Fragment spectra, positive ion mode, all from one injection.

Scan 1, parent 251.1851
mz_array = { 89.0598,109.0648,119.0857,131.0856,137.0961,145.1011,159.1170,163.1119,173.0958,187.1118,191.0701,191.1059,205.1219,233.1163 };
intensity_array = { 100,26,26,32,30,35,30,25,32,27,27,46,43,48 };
Low-mass fragments fit 89.0598 C4H9O2+. Possible markers: 89.0598 (polyethylene glycol unit). No formula scored well. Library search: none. Eluted at 340 s.

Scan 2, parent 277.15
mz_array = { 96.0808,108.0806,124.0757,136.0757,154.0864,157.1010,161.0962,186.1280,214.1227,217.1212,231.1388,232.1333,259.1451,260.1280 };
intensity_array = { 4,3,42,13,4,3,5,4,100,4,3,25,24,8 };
No formula scored well. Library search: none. Eluted at 341 s.

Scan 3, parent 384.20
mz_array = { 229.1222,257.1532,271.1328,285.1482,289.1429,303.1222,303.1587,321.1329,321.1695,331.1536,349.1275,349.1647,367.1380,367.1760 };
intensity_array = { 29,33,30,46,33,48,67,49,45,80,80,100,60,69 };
No formula scored well. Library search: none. Eluted at 343 s.

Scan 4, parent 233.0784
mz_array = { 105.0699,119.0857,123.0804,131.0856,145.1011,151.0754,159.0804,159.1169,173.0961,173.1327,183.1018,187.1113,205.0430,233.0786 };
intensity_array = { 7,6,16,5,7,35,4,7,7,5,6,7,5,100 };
Low-mass fragments fit 151.0754 C9H11O2+, 131.0856 C10H11+, 123.0804 C8H11O+, 119.0857 C9H11+, 105.0699 C8H9+. No formula scored well. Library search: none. Eluted at 344 s.

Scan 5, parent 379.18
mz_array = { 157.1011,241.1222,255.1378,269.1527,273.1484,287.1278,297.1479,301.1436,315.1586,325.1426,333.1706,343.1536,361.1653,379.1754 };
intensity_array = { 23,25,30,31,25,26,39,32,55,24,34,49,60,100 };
Probably not a sample metabolite as such: calcium adduct ion, CaC16H34NO4Cl+. Eluted at 346 s.

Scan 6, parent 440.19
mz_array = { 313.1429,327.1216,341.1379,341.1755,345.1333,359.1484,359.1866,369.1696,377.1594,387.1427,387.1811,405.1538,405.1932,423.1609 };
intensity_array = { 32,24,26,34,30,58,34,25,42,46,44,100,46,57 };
No formula scored well. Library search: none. Eluted at 346 s.

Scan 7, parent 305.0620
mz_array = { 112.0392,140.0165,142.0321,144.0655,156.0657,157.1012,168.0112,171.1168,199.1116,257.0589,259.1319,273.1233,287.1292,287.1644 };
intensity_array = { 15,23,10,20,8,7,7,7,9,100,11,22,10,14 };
Low-mass fragments fit 144.0655 C6H10NO3+, 112.0392 C5H6NO2+. No formula scored well. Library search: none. Eluted at 347 s.

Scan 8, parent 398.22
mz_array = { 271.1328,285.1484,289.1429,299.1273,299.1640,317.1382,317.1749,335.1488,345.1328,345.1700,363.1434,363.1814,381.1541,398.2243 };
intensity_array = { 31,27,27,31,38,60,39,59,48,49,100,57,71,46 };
No formula scored well. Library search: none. Eluted at 348 s.

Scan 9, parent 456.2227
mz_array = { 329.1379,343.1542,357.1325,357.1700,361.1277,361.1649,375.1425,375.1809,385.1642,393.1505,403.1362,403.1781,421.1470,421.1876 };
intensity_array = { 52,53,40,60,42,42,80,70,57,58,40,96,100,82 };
No formula scored well. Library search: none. Eluted at 348 s.

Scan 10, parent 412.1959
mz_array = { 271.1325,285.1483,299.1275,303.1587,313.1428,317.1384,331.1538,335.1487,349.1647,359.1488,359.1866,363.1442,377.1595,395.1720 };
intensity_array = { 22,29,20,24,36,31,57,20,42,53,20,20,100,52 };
No formula scored well. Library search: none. Eluted at 348 s.

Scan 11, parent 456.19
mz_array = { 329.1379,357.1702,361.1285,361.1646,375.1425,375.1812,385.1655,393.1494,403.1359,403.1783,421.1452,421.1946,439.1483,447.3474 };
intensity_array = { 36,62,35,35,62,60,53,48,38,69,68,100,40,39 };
No formula scored well. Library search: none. Eluted at 349 s.

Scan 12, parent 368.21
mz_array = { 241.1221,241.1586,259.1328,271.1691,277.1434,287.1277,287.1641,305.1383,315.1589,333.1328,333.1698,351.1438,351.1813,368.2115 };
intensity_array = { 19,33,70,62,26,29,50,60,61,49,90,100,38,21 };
No formula scored well. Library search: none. Eluted at 351 s.

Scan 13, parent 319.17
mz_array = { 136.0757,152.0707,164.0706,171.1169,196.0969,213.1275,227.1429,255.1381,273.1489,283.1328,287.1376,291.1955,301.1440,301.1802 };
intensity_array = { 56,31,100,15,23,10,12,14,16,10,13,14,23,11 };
Low-mass fragments fit 171.1169 C13H15+. No formula scored well. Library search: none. Eluted at 354 s.

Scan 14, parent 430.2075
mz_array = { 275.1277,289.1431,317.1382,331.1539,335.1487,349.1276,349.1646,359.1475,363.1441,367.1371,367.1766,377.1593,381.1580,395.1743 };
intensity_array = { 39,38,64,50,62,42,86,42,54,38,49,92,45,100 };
No formula scored well. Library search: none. Eluted at 354 s.

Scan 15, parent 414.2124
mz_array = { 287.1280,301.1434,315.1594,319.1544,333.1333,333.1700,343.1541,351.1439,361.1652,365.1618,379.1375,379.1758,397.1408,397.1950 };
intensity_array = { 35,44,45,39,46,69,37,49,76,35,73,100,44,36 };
No formula scored well. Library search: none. Eluted at 354 s.

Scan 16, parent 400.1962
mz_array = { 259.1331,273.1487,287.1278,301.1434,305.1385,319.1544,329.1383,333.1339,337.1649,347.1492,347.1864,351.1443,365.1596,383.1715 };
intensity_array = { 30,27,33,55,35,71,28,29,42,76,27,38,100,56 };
No formula scored well. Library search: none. Eluted at 357 s.

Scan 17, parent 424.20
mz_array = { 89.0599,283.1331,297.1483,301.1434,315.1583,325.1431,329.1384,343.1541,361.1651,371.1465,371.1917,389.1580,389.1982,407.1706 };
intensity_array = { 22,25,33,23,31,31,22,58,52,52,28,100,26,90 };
Low-mass fragments fit 89.0599 C4H9O2+. Possible markers: 89.0599 (polyethylene glycol unit). No formula scored well. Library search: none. Eluted at 357 s.

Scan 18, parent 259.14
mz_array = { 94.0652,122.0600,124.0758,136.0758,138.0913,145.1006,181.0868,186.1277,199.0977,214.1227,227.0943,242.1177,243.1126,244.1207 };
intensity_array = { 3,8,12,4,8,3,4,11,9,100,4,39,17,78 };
Low-mass fragments fit 138.0913 C8H12NO+, 124.0758 C7H10NO+, 122.0600 C7H8NO+. No formula scored well. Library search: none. Eluted at 357 s.

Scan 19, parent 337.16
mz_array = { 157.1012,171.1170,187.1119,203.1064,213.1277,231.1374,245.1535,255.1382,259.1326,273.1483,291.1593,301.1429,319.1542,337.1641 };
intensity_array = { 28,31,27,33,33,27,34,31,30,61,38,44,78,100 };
Probably not a sample metabolite as such: calcium adduct ion, CaC13H31NO4S+. Eluted at 359 s.

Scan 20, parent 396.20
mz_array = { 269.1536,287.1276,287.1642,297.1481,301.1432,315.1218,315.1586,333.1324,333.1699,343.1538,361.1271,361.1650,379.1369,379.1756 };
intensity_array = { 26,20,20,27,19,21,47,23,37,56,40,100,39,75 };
No formula scored well. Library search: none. Eluted at 359 s.

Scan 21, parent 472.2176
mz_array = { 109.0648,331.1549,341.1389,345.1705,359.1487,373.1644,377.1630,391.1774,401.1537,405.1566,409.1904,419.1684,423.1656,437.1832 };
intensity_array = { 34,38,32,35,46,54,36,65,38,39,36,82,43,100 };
Low-mass fragments fit 109.0648 C7H9O+. No formula scored well. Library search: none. Eluted at 360 s.

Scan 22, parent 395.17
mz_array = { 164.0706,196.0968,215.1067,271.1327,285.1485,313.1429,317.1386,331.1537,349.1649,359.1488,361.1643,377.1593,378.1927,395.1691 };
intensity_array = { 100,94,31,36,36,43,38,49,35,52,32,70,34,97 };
No formula scored well. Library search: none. Eluted at 361 s.

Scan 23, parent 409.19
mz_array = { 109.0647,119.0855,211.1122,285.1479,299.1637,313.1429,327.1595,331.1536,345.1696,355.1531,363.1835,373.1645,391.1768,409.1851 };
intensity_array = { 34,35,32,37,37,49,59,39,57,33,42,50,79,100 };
Probably not a sample metabolite as such: calcium adduct ion, CaC17H36NO5Cl+. Eluted at 362 s.

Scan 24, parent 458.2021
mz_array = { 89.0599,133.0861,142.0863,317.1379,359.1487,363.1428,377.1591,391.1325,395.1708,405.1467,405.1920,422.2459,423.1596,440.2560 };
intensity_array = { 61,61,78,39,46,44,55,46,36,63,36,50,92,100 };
Low-mass fragments fit 142.0863 C7H12NO2+, 133.0861 C6H13O3+, 89.0599 C4H9O2+. Possible markers: 133.0861 (polyethylene glycol unit), 89.0599 (polyethylene glycol unit). No formula scored well. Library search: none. Eluted at 363 s.

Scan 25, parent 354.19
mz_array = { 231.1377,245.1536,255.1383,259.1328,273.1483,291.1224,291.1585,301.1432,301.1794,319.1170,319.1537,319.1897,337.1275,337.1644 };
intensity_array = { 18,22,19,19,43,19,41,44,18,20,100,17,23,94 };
No formula scored well. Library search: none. Eluted at 364 s.

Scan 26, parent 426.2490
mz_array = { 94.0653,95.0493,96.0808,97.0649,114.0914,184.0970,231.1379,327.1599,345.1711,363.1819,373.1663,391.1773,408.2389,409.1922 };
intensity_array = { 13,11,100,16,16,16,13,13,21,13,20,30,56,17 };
Low-mass fragments fit 114.0914 C6H12NO+, 97.0649 C6H9O+, 96.0808 C6H10N+, 95.0493 C6H7O+, 94.0653 C6H8N+. No formula scored well. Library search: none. Eluted at 366 s.

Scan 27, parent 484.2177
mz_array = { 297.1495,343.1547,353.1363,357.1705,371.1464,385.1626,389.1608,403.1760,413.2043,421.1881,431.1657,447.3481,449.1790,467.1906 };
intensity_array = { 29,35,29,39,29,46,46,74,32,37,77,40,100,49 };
No formula scored well. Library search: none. Eluted at 367 s.

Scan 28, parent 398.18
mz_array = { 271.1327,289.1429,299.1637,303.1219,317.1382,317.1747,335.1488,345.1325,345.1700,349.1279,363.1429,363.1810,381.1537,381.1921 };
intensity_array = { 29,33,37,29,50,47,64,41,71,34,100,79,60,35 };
No formula scored well. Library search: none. Eluted at 367 s.

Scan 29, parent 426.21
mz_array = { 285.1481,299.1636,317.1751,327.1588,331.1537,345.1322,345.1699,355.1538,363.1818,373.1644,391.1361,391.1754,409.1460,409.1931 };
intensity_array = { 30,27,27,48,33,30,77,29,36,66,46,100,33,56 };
No formula scored well. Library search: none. Eluted at 368 s.

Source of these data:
Source given for the study: environmental samples
Mass spectrometer: Q Exactive
Material: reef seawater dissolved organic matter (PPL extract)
Extract: solid-phase extraction (PPL)
Setting: coral reef, Moorea
Project: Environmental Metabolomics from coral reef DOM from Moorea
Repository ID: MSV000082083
